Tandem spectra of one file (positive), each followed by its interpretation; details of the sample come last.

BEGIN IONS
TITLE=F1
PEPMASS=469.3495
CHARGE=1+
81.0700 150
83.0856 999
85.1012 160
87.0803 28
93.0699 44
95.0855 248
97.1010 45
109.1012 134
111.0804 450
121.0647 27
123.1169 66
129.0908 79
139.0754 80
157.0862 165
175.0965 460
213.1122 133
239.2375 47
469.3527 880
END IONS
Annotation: Tentative composition C27H49O6+. Confidence 0.88. RT = 7.6 min.
Annotated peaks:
- 469.3527: precursor
- 239.2375: C16H31O+
- 213.1122: C11H17O4+
- 175.0965: C8H15O4+
- 157.0862: C8H13O3+
- 139.0754: C8H11O2+
- 129.0908: C7H13O2+
- 123.1169: C9H15+
- 111.0804: C7H11O+
- 109.1012: C8H13+
- 97.1010: C7H13+
- 95.0855: C7H11+
- 93.0699: C7H9+
- 85.1012: C6H13+
- 83.0856: C6H11+
- 81.0700: C6H9+

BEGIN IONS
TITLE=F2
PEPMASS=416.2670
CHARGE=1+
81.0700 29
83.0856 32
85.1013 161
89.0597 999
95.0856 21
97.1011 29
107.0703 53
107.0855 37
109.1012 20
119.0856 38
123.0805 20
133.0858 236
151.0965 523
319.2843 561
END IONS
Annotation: Tentatively 2-[2-(2-dodecoxyethoxy)ethoxy]ethyl hydrogen sulfate, CCCCCCCCCCCCOCCOCCOCCOS(=O)(=O)O or a related isomer (C18H38O7S, [M+NH4]+). Class: Organic sulfuric acids and derivatives. Confidence 0.69. RT = 6.0 min.
Chance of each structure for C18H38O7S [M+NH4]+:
- 2-[2-(2-dodecoxyethoxy)ethoxy]ethyl hydrogen sulfate, CCCCCCCCCCCCOCCOCCOCCOS(=O)(=O)O (0.69)
- other (0.31)
Annotated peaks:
- 319.2843: C18H39O4+ loss of H3NO3S
- 151.0965: C6H15O4+
- 133.0858: C6H13O3+
- 107.0703: C4H11O3+
- 89.0597: C4H9O2+
- 85.1013: C6H13+

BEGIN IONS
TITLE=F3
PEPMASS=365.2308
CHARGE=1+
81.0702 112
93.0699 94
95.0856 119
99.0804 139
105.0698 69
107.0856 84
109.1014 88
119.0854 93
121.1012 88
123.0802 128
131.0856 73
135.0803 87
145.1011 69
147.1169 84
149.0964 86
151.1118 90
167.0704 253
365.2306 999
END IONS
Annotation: C21H33O5+; most likely C21H32O5 as [M+H]+. No structure assigned. Confidence 0.77. RT = 5.0 min.
Annotated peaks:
- 365.2306: precursor
- 167.0704: C9H11O3+
- 151.1118: C10H15O+
- 149.0964: C10H13O+
- 147.1169: C11H15+
- 145.1011: C11H13+
- 131.0856: C10H11+
- 119.0854: C9H11+
- 109.1014: C8H13+
- 107.0856: C8H11+
- 105.0698: C8H9+
- 99.0804: C6H11O+
- 95.0856: C7H11+
- 93.0699: C7H9+
- 81.0702: C6H9+

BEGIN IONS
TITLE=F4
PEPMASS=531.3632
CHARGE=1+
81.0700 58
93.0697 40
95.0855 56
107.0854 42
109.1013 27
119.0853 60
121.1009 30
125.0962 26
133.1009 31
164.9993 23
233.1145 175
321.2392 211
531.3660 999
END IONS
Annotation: Small ions: 133.1009 C10H13+, 119.0853 C9H11+, 109.1013 C8H13+, 107.0854 C8H11+, 95.0855 C7H11+, 93.0697 C7H9+, 81.0700 C6H9+. RT = 7.5 min

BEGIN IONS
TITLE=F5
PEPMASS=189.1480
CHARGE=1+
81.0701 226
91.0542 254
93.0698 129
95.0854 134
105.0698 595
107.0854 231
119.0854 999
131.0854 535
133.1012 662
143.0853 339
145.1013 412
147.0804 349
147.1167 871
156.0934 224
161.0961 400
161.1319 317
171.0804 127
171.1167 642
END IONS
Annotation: C10H21O3+; most likely C10H20O3 as [M+H]+. No structure assigned. RT = 4.0 min

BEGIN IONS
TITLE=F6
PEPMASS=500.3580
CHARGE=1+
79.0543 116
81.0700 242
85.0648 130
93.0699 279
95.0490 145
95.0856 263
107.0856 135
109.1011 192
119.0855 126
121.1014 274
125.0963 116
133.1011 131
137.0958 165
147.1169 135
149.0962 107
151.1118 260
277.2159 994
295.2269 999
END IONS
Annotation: C27H50NO7+; most likely C27H46O7 as [M+NH4]+. No structure assigned. This scan alone may not settle the call. Confidence 0.92. RT = 6.4 min.
Annotated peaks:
- 295.2269: C18H31O3+
- 277.2159: C18H29O2+
- 151.1118: C10H15O+
- 149.0962: C10H13O+
- 147.1169: C11H15+
- 137.0958: C9H13O+
- 133.1011: C10H13+
- 119.0855: C9H11+
- 109.1011: C8H13+
- 107.0856: C8H11+
- 95.0856: C7H11+
- 95.0490: C6H7O+
- 93.0699: C7H9+
- 85.0648: C5H9O+
- 81.0700: C6H9+
- 79.0543: C6H7+

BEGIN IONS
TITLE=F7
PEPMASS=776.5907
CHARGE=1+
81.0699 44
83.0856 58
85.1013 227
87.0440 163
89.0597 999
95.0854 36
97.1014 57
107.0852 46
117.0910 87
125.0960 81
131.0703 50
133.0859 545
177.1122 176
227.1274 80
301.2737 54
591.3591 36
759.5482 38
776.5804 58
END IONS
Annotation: Small ions: 133.0859 C6H13O3+, 131.0703 C6H11O3+, 117.0910 C6H13O2+, 97.1014 C7H13+, 89.0597 C4H9O2+, 87.0440 C4H7O2+, 85.1013 C6H13+, 83.0856 C6H11+. RT = 6.2 min

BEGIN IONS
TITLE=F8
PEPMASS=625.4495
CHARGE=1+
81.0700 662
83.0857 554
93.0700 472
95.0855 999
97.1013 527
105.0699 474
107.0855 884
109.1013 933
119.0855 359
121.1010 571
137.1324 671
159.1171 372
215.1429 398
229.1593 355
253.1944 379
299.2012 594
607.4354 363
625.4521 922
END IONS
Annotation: Small ions: 159.1171 C12H15+, 137.1324 C10H17+, 119.0855 C9H11+, 109.1013 C8H13+, 107.0855 C8H11+, 105.0699 C8H9+, 97.1013 C7H13+, 95.0855 C7H11+, 93.0700 C7H9+, 83.0857 C6H11+, 81.0700 C6H9+. Formula candidates: C32H65O11+ (96% of fragment height); C36H65O6S+ (96% of fragment height). RT = 7.6 min

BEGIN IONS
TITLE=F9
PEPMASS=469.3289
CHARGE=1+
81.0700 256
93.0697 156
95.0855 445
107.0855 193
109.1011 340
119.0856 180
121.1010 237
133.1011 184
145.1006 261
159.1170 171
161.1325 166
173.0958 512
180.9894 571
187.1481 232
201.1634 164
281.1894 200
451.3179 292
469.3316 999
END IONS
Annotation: Tentative composition C30H45O4+. This scan alone may not settle the call. Confidence 0.82. RT = 6.7 min.
Annotated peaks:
- 469.3316: precursor
- 281.1894: C20H25O+
- 201.1634: C15H21+
- 187.1481: C14H19+
- 173.0958: C12H13O+
- 161.1325: C12H17+
- 159.1170: C12H15+
- 145.1006: C11H13+
- 133.1011: C10H13+
- 119.0856: C9H11+
- 109.1011: C8H13+
- 107.0855: C8H11+
- 95.0855: C7H11+
- 93.0697: C7H9+
- 81.0700: C6H9+

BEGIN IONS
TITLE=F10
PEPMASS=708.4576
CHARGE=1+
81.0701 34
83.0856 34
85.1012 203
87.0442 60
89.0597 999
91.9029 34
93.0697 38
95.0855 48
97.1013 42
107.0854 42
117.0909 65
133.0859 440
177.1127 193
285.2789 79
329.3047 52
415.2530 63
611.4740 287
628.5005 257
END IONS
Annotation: Tentatively CCCCCCCCCCCCCCOCCOCCOCCOCCOCCOCCOCCOCCOCCOS(=O)(=O)O or a related isomer (C32H66O13S, [M+NH4]+). Class: Organic sulfuric acids and derivatives. Confidence 0.58. RT = 7.1 min.
Chance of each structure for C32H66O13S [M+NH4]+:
- CCCCCCCCCCCCCCOCCOCCOCCOCCOCCOCCOCCOCCOCCOS(=O)(=O)O (0.58)
- other (0.42)
Annotated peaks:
- 611.4740: C32H67O10+ loss of H3NO3S
- 415.2530: C18H39O10+
- 329.3047: C20H41O3+
- 285.2789: C18H37O2+
- 177.1127: C8H17O4+
- 133.0859: C6H13O3+
- 117.0909: C6H13O2+
- 107.0854: C8H11+
- 97.1013: C7H13+
- 95.0855: C7H11+
- 89.0597: C4H9O2+
- 87.0442: C4H7O2+
- 85.1012: C6H13+

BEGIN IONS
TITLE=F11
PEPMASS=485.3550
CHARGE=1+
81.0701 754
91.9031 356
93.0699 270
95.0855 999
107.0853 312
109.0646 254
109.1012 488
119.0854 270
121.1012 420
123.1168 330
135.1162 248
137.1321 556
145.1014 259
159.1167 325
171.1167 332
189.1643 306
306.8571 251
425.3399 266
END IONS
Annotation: Small ions: 171.1167 C13H15+, 159.1167 C12H15+, 145.1014 C11H13+, 137.1321 C10H17+, 135.1162 C10H15+, 123.1168 C9H15+, 119.0854 C9H11+, 109.1012 C8H13+, 109.0646 C7H9O+, 107.0853 C8H11+, 95.0855 C7H11+, 93.0699 C7H9+, 81.0701 C6H9+. RT = 7.6 min

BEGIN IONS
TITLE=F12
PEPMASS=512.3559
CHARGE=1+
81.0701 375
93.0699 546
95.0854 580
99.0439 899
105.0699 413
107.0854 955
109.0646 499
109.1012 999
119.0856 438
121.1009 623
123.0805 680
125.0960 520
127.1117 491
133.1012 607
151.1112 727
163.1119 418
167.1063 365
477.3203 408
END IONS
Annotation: Precursor loses H2O + NH3 to 477.3203. Small ions: 163.1119 C11H15O+, 133.1012 C10H13+, 127.1117 C8H15O+, 119.0856 C9H11+, 109.1012 C8H13+, 109.0646 C7H9O+, 107.0854 C8H11+, 105.0699 C8H9+, 99.0439 C5H7O2+, 95.0854 C7H11+, 93.0699 C7H9+, 81.0701 C6H9+. Formula candidates: C28H50NO7+ (100% of fragment height); C26H51NNaO7+ (100% of fragment height). RT = 5.6 min

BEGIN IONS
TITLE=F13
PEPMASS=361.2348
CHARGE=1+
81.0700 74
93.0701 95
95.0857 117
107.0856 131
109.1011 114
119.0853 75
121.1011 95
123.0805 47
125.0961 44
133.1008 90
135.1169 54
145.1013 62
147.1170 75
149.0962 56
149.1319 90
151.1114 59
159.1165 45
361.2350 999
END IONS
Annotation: Tentative composition C20H34NaO4+. Confidence 0.56. RT = 6.2 min.
Annotated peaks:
- 361.2350: precursor
- 159.1165: C12H15+
- 151.1114: C10H15O+
- 149.1319: C11H17+
- 149.0962: C10H13O+
- 147.1170: C11H15+
- 145.1013: C11H13+
- 135.1169: C10H15+
- 133.1008: C10H13+
- 119.0853: C9H11+
- 109.1011: C8H13+
- 107.0856: C8H11+
- 95.0857: C7H11+
- 93.0701: C7H9+
- 81.0700: C6H9+

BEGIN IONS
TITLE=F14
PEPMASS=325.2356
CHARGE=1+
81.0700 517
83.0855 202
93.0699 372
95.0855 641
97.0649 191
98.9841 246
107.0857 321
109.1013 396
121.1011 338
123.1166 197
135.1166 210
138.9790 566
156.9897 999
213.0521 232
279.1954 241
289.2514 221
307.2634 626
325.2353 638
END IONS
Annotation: Small ions: 135.1166 C10H15+, 123.1166 C9H15+, 109.1013 C8H13+, 107.0857 C8H11+, 97.0649 C6H9O+, 95.0855 C7H11+, 93.0699 C7H9+, 83.0855 C6H11+, 81.0700 C6H9+. RT = 5.9 min

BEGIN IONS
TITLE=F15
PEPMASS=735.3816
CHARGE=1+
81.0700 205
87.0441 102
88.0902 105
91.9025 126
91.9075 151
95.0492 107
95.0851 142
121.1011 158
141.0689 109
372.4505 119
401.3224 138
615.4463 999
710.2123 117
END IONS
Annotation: Small ions: 95.0851 C7H11+, 95.0492 C6H7O+, 87.0441 C4H7O2+, 81.0700 C6H9+. RT = 7.1 min

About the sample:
Organism listed for the study: Homo sapiens
Acquired on: Q Exactive
Study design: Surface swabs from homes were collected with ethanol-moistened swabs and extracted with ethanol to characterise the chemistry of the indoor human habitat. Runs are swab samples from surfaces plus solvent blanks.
Material: surface swab
Setting: house
Extract: ethanol
Data set: Homechem LCMS data
Tags: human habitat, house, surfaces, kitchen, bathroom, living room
